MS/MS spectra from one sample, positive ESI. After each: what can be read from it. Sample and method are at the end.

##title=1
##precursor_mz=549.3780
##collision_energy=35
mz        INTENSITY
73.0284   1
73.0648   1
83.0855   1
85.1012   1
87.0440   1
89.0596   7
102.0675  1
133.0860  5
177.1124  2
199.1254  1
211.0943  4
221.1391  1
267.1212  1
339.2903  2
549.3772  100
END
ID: Ion formula probably C30H54NaO7+. RT = 191 s.
Fragment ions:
73.0284 C3H5O2+
73.0648 C4H9O+
83.0855 C6H11+
85.1012 C6H13+
87.0440 C4H7O2+
211.0943 C9H16NaO4+
267.1212 C12H20NaO5+
339.2903 C21H39O3+
549.3772 C30H54NaO7+ precursor

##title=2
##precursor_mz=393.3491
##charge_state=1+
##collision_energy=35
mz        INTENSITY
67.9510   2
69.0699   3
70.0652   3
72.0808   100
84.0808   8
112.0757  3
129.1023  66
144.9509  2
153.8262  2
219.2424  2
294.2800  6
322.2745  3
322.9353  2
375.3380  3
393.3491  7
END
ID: Small ions: 129.1023 C6H13N2O+, 84.0808 C5H10N+, 72.0808 C4H10N+. No confident formula. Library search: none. RT = 191 s

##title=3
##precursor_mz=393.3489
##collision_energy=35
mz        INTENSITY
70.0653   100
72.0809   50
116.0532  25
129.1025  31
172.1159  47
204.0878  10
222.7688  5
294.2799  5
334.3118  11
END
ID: Small ions: 129.1025 C6H13N2O+, 72.0809 C4H10N+, 70.0653 C4H8N+. Often a marker: 70.0653 (proline immonium); isomers are possible. No confident formula. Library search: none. RT = 183 s

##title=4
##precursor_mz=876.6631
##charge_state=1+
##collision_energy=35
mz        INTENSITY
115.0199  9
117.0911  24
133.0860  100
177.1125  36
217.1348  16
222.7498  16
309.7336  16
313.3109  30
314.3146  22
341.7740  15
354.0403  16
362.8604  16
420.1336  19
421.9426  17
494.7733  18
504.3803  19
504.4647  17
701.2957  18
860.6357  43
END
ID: The ion is C44H94NO15+. This scan alone may not settle the call. RT = 179 s

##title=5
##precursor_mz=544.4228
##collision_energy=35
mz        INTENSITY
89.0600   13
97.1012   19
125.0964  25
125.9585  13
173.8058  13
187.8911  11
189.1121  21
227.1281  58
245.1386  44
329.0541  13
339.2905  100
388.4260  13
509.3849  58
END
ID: Ion formula probably C30H58NO7+. RT = 186 s.
Fragment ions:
97.1012 C7H13+
125.0964 C8H13O+
189.1121 C9H17O4+
227.1281 C12H19O4+
245.1386 C12H21O5+
339.2905 C21H39O3+
509.3849 C30H53O6+

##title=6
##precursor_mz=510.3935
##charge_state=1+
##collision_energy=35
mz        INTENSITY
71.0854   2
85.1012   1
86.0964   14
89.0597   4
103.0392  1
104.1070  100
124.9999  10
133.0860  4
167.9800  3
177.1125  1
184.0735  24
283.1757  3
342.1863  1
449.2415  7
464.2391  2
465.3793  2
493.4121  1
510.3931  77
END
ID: Probably LPC O-18:0, C26H56NO6P, as [M+H]+. RT = 188 s.
Fragment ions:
86.0964 C5H12N+
104.1070 C5H14NO+
124.9999 C2H6O4P+
184.0735 C5H15NO4P+
510.3931 C26H57NO6P+ precursor

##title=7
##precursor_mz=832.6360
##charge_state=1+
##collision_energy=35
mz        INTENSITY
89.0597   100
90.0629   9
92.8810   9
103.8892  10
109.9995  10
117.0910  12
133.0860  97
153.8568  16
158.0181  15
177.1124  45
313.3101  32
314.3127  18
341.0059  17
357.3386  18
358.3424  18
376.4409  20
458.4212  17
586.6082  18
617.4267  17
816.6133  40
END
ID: Tentatively CCCCCCCCCCCCCCCCOCCOCCOCCOCCOCCOCCOCCOCCOCCOCCOCCOCCOCCO or a related isomer (C42H86O14, [M+NH4]+). RT = 181 s.
Structure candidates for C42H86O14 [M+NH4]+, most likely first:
CCCCCCCCCCCCCCCCOCCOCCOCCOCCOCCOCCOCCOCCOCCOCCOCCOCCOCCO (52%)
other (48%)
Fragment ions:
89.0597 C4H9O2+
117.0910 C6H13O2+
177.1124 C8H17O4+
313.3101 C20H41O2+
357.3386 C25H43N+•

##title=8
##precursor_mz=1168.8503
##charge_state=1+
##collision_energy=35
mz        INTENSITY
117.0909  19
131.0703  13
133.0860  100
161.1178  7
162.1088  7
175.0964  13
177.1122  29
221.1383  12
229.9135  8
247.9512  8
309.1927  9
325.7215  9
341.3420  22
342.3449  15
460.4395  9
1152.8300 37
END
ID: Tentatively CCCCCCCCCCCCCCCCCCOCCOCCOCCOCCOCCOCCOCCOCCOCCOCCOCCOCCOCCOCCOCCOCCOCCOCCOCCOCCO or a related isomer (C58H118O21, [M+NH4]+). RT = 189 s.
Structure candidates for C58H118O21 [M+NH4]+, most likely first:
CCCCCCCCCCCCCCCCCCOCCOCCOCCOCCOCCOCCOCCOCCOCCOCCOCCOCCOCCOCCOCCOCCOCCOCCOCCOCCO (33%)
other (67%)
Fragment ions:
117.0909 C6H13O2+
131.0703 C6H11O3+
161.1178 C8H17O3+
175.0964 C8H15O4+
177.1122 C8H17O4+
221.1383 C10H21O5+
247.9512 C2H2NO13+
341.3420 C22H45O2+

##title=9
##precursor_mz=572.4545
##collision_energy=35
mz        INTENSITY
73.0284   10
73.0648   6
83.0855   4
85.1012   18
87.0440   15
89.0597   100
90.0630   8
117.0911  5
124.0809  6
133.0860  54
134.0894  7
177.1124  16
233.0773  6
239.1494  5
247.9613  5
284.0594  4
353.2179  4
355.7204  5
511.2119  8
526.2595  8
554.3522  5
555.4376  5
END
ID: Small ions: 117.0911 C6H13O2+, 89.0597 C4H9O2+, 87.0440 C4H7O2+, 85.1012 C6H13+, 73.0648 C4H9O+, 73.0284 C3H5O2+. Often a marker: 89.0597 (polyethylene glycol unit); isomers are possible. Ranked ion formulas (unconfirmed): C32H62NO7+ (score 0.24, explains 60%). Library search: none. RT = 190 s

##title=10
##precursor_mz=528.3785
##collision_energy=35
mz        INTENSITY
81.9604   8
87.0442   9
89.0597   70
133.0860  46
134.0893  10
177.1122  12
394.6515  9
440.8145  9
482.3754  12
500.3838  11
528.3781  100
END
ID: Small ions: 89.0597 C4H9O2+, 87.0442 C4H7O2+. Often a marker: 89.0597 (polyethylene glycol unit); isomers are possible. No confident formula. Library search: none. The spectrum may be mixed. RT = 187 s

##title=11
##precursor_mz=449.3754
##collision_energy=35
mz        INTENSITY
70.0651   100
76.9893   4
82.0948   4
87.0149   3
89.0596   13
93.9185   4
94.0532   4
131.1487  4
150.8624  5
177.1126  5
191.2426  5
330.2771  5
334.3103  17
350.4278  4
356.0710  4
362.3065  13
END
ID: Small ions: 89.0596 C4H9O2+, 70.0651 C4H8N+. Often a marker: 70.0651 (proline immonium); isomers are possible. Ranked ion formulas (unconfirmed): C27H49N2O3+ (score 0.25, explains 51%). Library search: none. RT = 181 s

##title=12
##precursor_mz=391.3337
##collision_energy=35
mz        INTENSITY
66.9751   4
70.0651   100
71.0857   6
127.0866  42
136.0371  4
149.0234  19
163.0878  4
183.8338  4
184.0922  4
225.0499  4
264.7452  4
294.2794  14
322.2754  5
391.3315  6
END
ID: Small ions: 127.0866 C6H11N2O+, 71.0857 C5H11+, 70.0651 C4H8N+. Often a marker: 70.0651 (proline immonium); isomers are possible. Ranked ion formulas (unconfirmed): C24H43N2O2+ (score 0.16, explains 58%). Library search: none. RT = 191 s

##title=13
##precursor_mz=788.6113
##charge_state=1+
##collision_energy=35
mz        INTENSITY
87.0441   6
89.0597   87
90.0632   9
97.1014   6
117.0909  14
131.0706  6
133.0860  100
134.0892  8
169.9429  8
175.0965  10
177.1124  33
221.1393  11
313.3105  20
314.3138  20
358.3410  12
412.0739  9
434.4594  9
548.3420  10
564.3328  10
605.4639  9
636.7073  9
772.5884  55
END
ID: Tentatively CCCCCCCCCCCCCCCCOCCOCCOCCOCCOCCOCCOCCOCCOCCOCCOCCOCCO or a related isomer (C40H82O13, [M+NH4]+). RT = 179 s.
Structure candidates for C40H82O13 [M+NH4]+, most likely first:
CCCCCCCCCCCCCCCCOCCOCCOCCOCCOCCOCCOCCOCCOCCOCCOCCOCCO (50%)
other (50%)
Fragment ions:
87.0441 C4H7O2+
89.0597 C4H9O2+
97.1014 C7H13+
117.0909 C6H13O2+
131.0706 C6H11O3+
175.0965 C8H15O4+
177.1124 C8H17O4+
221.1393 C10H21O5+
313.3105 C20H41O2+

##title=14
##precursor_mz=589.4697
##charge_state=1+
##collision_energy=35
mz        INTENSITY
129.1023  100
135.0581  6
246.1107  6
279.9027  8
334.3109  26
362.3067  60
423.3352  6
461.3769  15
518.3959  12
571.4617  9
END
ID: Ranked ion formulas (unconfirmed): C34H61N4O4+ (score 0.52, explains 81%). Top candidate: [M+H]+ of C34H60N4O4. Under C34H61N4O4+: fragment formulas: 518.3959 C30H52N3O4+, 362.3067 C23H40NO2+, 334.3109 C22H40NO+, 129.1023 C6H13N2O+. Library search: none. RT = 181 s

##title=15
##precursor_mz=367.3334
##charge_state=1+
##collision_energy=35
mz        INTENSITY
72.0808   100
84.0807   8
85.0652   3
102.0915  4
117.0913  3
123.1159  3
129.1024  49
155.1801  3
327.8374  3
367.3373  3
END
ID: Likely formula C22H42N2O2 ([M+H]+, ion C22H43N2O2+). RT = 185 s.
Structure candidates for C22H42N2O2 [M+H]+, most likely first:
CCCCCCCCCCCCCCCC(=O)NCC(=O)N1CCCC1 (in silico) (14%)
other (86%)
Fragment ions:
72.0808 C4H10N+
84.0807 C5H10N+
129.1024 C6H13N2O+

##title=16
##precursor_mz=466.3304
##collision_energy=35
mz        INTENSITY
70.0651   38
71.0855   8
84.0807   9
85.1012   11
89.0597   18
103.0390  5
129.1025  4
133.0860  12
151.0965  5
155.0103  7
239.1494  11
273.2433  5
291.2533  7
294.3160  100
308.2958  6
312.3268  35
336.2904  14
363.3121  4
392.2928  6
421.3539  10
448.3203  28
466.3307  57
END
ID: Probably LPE O-18:1, C23H48NO6P, as [M+H]+. The spectrum may be mixed. RT = 184 s.
Fragment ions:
70.0651 C4H8N+
71.0855 C5H11+
84.0807 C5H10N+
85.1012 C6H13+
103.0390 C4H7O3+
155.0103 C3H8O5P+
273.2433 C16H33O3+
294.3160 C20H40N+
308.2958 C20H38NO+
312.3268 C20H42NO+
336.2904 C21H38NO2+
392.2928 C20H43NO4P+
448.3203 C23H47NO5P+
466.3307 C23H49NO6P+ precursor

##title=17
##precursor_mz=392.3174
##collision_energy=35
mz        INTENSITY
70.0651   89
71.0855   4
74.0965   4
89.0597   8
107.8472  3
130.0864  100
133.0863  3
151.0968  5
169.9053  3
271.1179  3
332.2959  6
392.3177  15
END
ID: Ranked ion formulas (unconfirmed): C24H42NO3+ (score 0.81, explains 80%). Top candidate: [M+H]+ of C24H41NO3. Under C24H42NO3+: assigned ions: 332.2959 C22H38NO+, 130.0864 C6H12NO2+, 71.0855 C5H11+, 70.0651 C4H8N+. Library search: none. RT = 181 s

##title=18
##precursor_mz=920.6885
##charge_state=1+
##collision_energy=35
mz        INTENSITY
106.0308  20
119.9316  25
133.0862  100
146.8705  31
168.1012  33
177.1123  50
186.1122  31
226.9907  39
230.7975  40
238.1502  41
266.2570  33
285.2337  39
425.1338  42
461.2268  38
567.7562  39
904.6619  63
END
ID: Ion formula probably C46H98NO16+. This scan alone may not settle the call. RT = 178 s

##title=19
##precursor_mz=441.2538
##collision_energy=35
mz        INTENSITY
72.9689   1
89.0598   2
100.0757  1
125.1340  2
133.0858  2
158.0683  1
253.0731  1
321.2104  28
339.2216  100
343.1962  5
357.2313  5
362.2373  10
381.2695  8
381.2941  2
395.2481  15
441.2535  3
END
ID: Losses from the precursor: CH2O2 to 395.2481. Ranked ion formulas (unconfirmed): C21H37N4O4S+ (score 0.46, explains 87%). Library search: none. RT = 186 s

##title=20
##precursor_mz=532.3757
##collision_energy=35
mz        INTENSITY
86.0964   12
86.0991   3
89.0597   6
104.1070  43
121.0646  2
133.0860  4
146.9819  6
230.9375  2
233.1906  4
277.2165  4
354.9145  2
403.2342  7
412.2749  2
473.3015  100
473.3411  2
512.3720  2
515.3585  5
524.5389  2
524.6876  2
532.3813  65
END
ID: Losses from the precursor: C3H9N to 473.3015. Small ions: 104.1070 C5H14NO+, 89.0597 C4H9O2+, 86.0964 C5H12N+. Often a marker: 104.1070 (choline); isomers are possible. Ranked ion formulas (unconfirmed): C26H56NNaO6P+ (score 0.17, explains 70%). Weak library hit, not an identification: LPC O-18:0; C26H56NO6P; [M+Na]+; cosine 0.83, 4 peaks. RT = 186 s

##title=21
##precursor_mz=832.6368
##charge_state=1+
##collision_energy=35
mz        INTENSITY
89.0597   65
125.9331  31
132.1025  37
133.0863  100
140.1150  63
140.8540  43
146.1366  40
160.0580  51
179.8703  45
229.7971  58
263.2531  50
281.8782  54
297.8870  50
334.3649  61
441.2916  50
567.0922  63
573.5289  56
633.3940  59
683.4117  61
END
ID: Ion formula probably C42H90NO14+. This scan alone may not settle the call. Much of the strong signal is not assigned to this ion. RT = 184 s

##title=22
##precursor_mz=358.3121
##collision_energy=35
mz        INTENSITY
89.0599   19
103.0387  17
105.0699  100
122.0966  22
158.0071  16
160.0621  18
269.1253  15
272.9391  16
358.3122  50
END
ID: Likely formula C24H39NO ([M+H]+, ion C24H40NO+). This scan alone may not settle the call. RT = 186 s.
Fragment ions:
105.0699 C8H9+
122.0966 C8H12N+
358.3122 C24H40NO+ precursor

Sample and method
Species: Homo sapiens
Acquired on: Obitrap ID-X Tribrid
Clinical group: deceased body donor
Decomposition stage: Fresh
Material: tibial bone
Method: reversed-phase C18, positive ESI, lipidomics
Time: 2-10 days (fresh, pre-placement)
Project: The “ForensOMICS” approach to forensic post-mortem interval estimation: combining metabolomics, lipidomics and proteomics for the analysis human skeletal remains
